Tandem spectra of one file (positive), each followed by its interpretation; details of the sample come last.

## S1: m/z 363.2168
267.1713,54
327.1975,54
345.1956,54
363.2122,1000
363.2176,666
Tentative composition C21H31O5+. Retention 0.8 min.

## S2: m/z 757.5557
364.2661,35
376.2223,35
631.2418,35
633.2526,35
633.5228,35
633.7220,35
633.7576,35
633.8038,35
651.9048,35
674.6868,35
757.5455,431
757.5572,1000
Tentative composition C42H79NO8P+. What was isolated is the M+1 isotope of that ion. Retention 5.8 min.

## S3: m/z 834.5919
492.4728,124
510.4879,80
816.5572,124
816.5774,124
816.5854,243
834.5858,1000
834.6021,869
Tentative composition C44H84NO13+. A better scan would help confirm this. Retention 7.5 min.
Assigned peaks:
m/z 492.4728 C32H62NO2+
m/z 510.4879 C32H64NO3+
m/z 816.5774 C44H82NO12+ (H2O lost)
m/z 816.5854 C44H82NO12+ (H2O lost)
m/z 834.5858 C44H84NO13+ (precursor)
m/z 834.6021 C44H84NO13+ (precursor)

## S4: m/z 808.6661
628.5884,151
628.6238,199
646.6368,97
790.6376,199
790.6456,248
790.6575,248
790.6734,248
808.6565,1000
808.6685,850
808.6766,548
Tentative composition C48H90NO8+. This spectrum alone may not be enough to confirm it. Retention 13.5 min.
Assigned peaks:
m/z 628.5884 C38H78NO5+ (C10H12O3 lost)
m/z 628.6238 C39H82NO4+ (C9H8O4 lost)
m/z 790.6575 C48H88NO7+ (H2O lost)
m/z 808.6565 C48H90NO8+ (precursor)
m/z 808.6685 C48H90NO8+ (precursor)

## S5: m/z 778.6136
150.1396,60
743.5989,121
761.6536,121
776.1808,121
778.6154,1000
A weak lead: HexCer 38:1;O2, C44H85NO8, [M+Na]+. This ion alone may not settle the call. Retention 13.5 min.

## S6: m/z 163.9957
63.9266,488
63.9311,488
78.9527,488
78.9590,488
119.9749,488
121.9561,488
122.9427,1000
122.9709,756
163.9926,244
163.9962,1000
Likely inorganic or metal-containing ion. Retention 17.8 min.

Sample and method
Source: Homo sapiens
Preparation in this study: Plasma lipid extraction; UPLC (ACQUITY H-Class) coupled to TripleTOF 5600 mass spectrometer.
Material: plasma
Title: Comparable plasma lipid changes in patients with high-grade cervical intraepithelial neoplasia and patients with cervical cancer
Keywords: Cervical cancer, Lipid metabolism
